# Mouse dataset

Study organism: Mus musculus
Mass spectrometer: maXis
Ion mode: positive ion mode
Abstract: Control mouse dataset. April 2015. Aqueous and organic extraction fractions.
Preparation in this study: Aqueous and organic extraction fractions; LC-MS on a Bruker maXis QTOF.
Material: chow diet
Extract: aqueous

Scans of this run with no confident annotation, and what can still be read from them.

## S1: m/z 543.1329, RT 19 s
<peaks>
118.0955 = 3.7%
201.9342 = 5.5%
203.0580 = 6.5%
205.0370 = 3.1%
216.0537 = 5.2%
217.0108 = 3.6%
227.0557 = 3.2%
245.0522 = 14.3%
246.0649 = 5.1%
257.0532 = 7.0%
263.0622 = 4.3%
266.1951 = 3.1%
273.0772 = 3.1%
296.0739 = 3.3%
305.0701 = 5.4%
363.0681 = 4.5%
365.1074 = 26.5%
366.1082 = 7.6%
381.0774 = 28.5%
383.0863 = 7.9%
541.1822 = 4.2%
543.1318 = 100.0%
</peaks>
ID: Neutral losses: C6H10O5 to 381.0774, C6H12O6 to 363.0681.

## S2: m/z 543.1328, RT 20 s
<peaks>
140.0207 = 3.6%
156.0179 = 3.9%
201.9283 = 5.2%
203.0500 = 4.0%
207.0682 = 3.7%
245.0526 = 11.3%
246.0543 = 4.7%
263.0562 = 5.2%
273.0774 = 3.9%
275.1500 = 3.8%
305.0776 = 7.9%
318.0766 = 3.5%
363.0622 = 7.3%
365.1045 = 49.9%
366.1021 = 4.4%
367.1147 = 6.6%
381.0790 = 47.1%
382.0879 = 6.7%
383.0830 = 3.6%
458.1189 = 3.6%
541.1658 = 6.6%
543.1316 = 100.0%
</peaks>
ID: Neutral losses: C6H10O5 to 381.0790. Tentative formulas, best first: C17H28N4O14P+ (91% of fragment height).

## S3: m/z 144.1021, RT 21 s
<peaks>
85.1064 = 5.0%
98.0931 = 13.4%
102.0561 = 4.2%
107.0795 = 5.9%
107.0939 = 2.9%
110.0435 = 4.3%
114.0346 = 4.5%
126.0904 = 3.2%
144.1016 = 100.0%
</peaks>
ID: Composition C7H14NO2+; not identified further.

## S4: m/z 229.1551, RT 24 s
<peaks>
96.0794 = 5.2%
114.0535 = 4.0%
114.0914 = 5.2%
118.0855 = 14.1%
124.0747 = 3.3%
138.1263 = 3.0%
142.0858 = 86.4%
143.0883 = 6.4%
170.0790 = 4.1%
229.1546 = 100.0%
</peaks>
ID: [M]+ of C11H21N2O3; best candidate, uncertain: Tmap, CC(C(=O)N1CCCC1C(=O)[O-])[N+](C)(C)C. Estimated probability 0.66.
Fragment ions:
  96.0794 = C6H10N+
  114.0535 = C5H8NO2+
  114.0914 = C6H12NO+
  118.0855 = C5H12NO2+
  142.0858 = C7H12NO2+ (loss of C4H9NO)
  229.1546 = C11H21N2O3+ precursor
Structure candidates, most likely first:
  Tmap, CC(C(=O)N1CCCC1C(=O)[O-])[N+](C)(C)C as [M]+: 66%
  C[N+](C)(C)CCC(=O)N1CCCC1C(=O)O as [M]+ (in silico): 3%
  something else: 31%

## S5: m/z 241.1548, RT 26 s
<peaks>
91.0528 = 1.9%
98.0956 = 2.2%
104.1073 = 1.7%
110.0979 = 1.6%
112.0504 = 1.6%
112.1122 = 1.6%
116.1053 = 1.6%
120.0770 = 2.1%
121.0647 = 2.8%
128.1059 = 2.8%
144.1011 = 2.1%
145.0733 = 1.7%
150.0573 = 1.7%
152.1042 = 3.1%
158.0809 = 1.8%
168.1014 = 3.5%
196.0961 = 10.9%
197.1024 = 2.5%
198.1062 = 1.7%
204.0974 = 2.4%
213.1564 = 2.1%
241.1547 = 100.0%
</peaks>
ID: Best ion formula, uncertain: C12H21N2O3+. Estimated probability 0.55.
Fragment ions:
  91.0528 = C7H7+
  98.0956 = C6H12N+
  104.1073 = C5H14NO+
  112.1122 = C7H14N+
  116.1053 = C6H14NO+
  121.0647 = C8H9O+
  128.1059 = C7H14NO+
  144.1011 = C7H14NO2+ (loss of C5H7NO)
  158.0809 = C7H12NO3+ (loss of C5H9N)
  168.1014 = C9H14NO2+ (loss of C3H7NO)
  196.0961 = C10H14NO3+ (loss of C2H7N)
  241.1547 = C12H21N2O3+ precursor

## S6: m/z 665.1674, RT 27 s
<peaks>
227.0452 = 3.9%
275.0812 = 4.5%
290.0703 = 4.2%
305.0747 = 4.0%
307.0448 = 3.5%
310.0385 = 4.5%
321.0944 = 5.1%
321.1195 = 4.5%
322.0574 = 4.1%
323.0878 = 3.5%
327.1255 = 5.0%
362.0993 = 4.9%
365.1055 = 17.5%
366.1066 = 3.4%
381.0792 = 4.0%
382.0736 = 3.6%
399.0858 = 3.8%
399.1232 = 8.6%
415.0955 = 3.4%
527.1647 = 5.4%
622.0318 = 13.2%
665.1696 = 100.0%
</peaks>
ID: Best ion formula, uncertain: C28H34NaO17+. Estimated probability 0.55.
Fragment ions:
  227.0452 = C15H8NaO+
  307.0448 = C14H11O8+
  327.1255 = C12H23O10+
  362.0993 = C18H18O8+•
  382.0736 = C13H18O13+•
  399.0858 = C15H20NaO11+
  415.0955 = C19H20NaO9+
  665.1696 = C28H34NaO17+ precursor

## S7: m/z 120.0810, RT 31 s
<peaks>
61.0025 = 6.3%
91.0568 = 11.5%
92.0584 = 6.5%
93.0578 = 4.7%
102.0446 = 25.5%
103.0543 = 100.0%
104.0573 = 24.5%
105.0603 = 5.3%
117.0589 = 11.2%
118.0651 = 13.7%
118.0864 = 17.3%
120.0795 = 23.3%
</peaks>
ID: Best ion formula, uncertain: C8H10N+. A better scan would help confirm this.

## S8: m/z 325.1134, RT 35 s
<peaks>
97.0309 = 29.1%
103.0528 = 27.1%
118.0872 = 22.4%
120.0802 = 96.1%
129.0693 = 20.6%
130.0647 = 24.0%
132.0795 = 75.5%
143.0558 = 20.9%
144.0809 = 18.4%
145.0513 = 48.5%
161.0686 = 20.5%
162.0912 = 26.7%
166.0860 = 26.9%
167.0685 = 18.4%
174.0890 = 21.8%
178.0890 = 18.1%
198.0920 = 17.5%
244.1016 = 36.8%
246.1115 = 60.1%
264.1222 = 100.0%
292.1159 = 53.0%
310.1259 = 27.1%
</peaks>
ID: Neutral losses: C6H12O6 to 145.0513. Low-mass fragments fit 144.0809 C10H10N+, 130.0647 C9H8N+, 129.0693 C10H9+, 120.0802 C8H10N+. Commonly read as 130.0647 (indole methylene), 120.0802 (phenylalanine immonium), though other structures fit. Tentative formulas, best first: C13H17N4O6+ (82% of fragment height).

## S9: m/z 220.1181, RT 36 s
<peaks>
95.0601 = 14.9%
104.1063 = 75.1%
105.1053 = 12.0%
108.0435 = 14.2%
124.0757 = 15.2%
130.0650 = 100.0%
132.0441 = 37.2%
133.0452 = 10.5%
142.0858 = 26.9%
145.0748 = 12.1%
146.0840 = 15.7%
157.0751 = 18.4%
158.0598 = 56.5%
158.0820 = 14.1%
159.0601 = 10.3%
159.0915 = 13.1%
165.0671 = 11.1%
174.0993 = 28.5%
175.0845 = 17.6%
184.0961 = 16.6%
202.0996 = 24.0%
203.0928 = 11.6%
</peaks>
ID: Best ion formula, uncertain: C9H18NO5+. A better scan would help confirm this. Estimated probability 0.83.
Fragment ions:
  104.1063 = C5H14NO+
  108.0435 = C6H6NO+
  124.0757 = C7H10NO+ (loss of C2H8O4)
  130.0650 = C9H8N+ (loss of H10O5)
  132.0441 = C8H6NO+ (loss of CH12O4)
  142.0858 = C7H12NO2+ (loss of C2H6O3)
  184.0961 = C9H14NO3+ (loss of 2 H2O)

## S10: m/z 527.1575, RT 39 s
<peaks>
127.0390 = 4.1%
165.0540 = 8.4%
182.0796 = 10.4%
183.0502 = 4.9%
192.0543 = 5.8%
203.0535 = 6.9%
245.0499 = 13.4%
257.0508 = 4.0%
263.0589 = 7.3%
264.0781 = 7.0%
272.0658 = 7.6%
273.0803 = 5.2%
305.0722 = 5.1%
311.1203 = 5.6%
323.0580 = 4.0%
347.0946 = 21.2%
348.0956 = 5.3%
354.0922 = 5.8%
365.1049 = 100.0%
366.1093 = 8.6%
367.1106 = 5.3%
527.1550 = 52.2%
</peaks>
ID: [M+Na]+ of C18H32O16; probably Melezitose, OCC1OC(OC2C(O)C(CO)OC2(CO)OC2OC(CO)C(O)C(O)C2O)C(O)C(O)C1O or a near isomer. Estimated probability 0.82.
Fragment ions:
  127.0390 = C6H7O3+
  165.0540 = C9H9O3+
  183.0502 = C5H11O7+
  245.0499 = C6H13O10+
  257.0508 = C7H13O10+
  263.0589 = C6H15O11+
  273.0803 = C8H17O10+
  305.0722 = C8H17O12+
  347.0946 = C12H20NaO10+
  365.1049 = C12H22NaO11+
  527.1550 = C18H32NaO16+ precursor
Structure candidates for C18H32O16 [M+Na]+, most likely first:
  Melezitose, OCC1OC(OC2C(O)C(CO)OC2(CO)OC2OC(CO)C(O)C(O)C2O)C(O)C(O)C1O: 48%
  OCC1OC(OC2(CO)OC(CO)C(O)C2O)C(OC2(CO)OC(CO)C(O)C2O)C(O)C1O: 6%
  OCC1OC(OC2OC(CO)C(O)C(OC3OC(CO)C(O)C(O)C3O)C2O)C(O)C(O)C1O: 3%
  something else: 43%

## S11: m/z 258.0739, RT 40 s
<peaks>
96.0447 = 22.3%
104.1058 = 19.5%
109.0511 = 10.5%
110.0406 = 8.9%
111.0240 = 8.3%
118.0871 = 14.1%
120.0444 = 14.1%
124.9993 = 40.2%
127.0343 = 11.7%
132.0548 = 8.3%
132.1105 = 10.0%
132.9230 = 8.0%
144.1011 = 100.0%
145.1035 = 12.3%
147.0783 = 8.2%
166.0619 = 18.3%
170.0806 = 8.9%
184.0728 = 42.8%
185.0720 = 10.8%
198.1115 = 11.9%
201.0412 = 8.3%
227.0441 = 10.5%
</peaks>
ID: Neutral losses: C2H2O3 to 184.0728. Low-mass fragments fit 118.0871 C5H12NO2+, 104.1058 C5H14NO+, 96.0447 C5H6NO+. Commonly read as 104.1058 (choline), though other structures fit.

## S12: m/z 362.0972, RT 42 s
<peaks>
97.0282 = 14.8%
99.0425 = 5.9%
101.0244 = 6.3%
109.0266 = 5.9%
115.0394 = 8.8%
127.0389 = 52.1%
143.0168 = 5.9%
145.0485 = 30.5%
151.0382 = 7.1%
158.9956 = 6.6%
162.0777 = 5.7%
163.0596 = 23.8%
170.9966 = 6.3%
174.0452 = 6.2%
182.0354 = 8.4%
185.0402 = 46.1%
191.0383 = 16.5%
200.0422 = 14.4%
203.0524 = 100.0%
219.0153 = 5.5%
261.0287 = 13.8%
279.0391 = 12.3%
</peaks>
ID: Tentative formulas, best first: C12H22NNaO8P+ (100% of fragment height).

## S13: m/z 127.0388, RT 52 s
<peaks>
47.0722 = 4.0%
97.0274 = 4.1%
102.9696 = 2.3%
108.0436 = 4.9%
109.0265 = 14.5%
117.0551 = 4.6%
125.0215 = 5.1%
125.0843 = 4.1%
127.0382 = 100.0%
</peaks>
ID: Composition C6H7O3+; not identified further. A better scan would help confirm this.

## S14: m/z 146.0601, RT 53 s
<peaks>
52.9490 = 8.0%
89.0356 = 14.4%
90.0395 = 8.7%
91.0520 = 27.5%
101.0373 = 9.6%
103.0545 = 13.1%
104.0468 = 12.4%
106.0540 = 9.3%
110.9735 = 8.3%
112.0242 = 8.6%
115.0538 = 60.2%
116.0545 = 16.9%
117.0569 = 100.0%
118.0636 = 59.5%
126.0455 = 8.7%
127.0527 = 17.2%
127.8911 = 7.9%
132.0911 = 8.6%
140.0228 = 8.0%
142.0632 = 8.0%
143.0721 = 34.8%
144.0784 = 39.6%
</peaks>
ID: Composition C9H8NO+; not identified further. May be an in-source fragment.

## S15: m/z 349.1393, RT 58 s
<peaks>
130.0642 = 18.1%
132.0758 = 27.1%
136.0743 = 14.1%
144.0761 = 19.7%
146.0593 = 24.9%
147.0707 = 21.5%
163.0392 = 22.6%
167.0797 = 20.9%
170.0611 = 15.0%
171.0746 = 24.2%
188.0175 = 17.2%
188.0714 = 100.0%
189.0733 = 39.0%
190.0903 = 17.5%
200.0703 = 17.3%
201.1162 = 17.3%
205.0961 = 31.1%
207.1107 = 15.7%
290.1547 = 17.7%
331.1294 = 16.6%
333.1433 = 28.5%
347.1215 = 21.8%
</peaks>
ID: Best ion formula, uncertain: C17H21N2O6+. Estimated probability 0.57.
Fragment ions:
  130.0642 = C9H8N+
  136.0743 = C8H10NO+
  146.0593 = C9H8NO+
  163.0392 = C9H7O3+
  167.0797 = C8H11N2O2+
  171.0746 = C7H11N2O3+
  188.0175 = C6H6NO6+
  188.0714 = C11H10NO2+
  200.0703 = C12H10NO2+
  205.0961 = C11H13N2O2+
  207.1107 = C11H15N2O2+
  331.1294 = C17H19N2O5+ (loss of H2O)
Structure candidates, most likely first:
  CC(O)(CC(=O)O)CC(=O)NC(Cc1c[nH]c2ccccc12)C(=O)O as [M+H]+: 7%
  N-(1-Deoxy-1-fructosyl)tryptophan, O=C(O)C(Cc1c[nH]c2ccccc12)NCC1(O)OC(CO)C(O)C1O as [M+H-H2O]+: 4%
  O=C(O)C(Cc1c[nH]c2ccccc12)NCC(=O)C(O)C(O)C(O)CO as [M+H-H2O]+: 4%
  something else: 85%

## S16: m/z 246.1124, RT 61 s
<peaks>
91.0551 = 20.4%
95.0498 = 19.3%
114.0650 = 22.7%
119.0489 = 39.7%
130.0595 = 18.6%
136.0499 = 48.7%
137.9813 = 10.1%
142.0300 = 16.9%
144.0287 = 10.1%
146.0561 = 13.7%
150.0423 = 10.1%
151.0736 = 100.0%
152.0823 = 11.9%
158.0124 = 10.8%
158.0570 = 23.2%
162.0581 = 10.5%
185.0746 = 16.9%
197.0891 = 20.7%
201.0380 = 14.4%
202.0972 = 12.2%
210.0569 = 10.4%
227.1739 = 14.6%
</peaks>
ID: Best ion formula, uncertain: C14H16NO3+. Some main peaks are unassigned, so the spectrum may be mixed.

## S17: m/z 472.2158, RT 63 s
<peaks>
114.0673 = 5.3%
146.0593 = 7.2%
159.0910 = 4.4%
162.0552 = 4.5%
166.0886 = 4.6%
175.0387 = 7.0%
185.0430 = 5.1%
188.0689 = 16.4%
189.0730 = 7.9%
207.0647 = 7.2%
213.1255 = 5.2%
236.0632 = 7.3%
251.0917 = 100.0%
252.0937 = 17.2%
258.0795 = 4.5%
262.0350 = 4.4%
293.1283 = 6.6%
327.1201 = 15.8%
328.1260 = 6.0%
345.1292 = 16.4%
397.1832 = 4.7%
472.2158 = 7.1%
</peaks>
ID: Tentative formulas, best first: C26H34NO5S+ (97% of fragment height).

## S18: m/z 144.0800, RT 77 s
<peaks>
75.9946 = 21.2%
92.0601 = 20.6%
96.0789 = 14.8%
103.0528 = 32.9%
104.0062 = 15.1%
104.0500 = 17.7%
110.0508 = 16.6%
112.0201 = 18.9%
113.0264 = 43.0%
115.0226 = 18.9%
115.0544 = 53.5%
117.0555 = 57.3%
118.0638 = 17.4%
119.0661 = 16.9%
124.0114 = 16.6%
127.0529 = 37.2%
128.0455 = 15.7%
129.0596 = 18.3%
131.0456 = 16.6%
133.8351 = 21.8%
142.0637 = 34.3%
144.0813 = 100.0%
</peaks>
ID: Composition C10H10N+; not identified further.

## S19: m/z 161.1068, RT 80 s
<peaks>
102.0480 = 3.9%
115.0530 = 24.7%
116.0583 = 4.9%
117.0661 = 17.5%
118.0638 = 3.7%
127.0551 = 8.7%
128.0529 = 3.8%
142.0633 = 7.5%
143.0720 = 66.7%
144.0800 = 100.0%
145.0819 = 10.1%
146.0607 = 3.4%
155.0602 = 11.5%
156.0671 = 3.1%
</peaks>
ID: [M+H]+ of C10H12N2, probably Tryptamine, NCCc1c[nH]c2ccccc12. Class: Indoles and derivatives. Estimated probability 0.83.
Fragment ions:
  115.0530 = C9H7+ (loss of CH6N2)
  143.0720 = C10H9N+•
  144.0800 = C10H10N+ (loss of NH3)
Structure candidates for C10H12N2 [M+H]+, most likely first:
  Tryptamine, NCCc1c[nH]c2ccccc12: 83%
  something else: 17%

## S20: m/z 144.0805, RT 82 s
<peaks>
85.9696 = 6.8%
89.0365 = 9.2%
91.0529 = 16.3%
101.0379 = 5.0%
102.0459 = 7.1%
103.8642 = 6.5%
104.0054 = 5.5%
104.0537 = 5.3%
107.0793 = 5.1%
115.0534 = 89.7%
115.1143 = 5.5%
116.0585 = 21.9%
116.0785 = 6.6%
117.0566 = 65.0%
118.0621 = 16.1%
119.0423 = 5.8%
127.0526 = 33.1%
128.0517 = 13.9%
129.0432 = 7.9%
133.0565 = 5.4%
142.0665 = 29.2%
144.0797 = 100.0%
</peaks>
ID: Composition C10H10N+; not identified further. A better scan would help confirm this. Estimated probability 0.93.
Fragment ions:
  91.0529 = C7H7+ (loss of C3H3N)
  101.0379 = C8H5+ (loss of C2H5N)
  115.0534 = C9H7+ (loss of CH3N)
  117.0566 = C8H7N+•
  127.0526 = C10H7+ (loss of NH3)
  144.0797 = C10H10N+ precursor

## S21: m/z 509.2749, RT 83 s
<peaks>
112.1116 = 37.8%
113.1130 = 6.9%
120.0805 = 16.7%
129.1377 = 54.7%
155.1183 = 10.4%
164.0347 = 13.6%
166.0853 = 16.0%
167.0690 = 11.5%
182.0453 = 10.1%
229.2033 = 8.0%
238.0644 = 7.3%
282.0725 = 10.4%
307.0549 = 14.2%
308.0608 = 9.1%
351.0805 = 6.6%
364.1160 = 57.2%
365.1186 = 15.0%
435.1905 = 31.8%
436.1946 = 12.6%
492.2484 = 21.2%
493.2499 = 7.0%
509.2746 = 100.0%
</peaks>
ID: Neutral losses: NH3 to 492.2484. Low-mass fragments fit 155.1183 C8H15N2O+, 129.1377 C7H17N2+, 120.0805 C8H10N+, 112.1116 C7H14N+. Commonly read as 120.0805 (phenylalanine immonium), though other structures fit.

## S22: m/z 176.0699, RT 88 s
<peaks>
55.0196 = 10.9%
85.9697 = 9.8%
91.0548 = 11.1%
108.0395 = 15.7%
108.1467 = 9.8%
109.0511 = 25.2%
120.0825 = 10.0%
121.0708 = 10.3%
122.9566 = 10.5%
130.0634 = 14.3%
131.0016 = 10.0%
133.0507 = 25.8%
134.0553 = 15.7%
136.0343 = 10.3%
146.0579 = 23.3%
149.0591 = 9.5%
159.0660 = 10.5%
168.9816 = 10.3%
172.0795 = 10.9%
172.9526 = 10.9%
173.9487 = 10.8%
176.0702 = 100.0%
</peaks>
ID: C10H10NO2+; most likely C10H9NO2 as [M+H]+. No structure assigned.
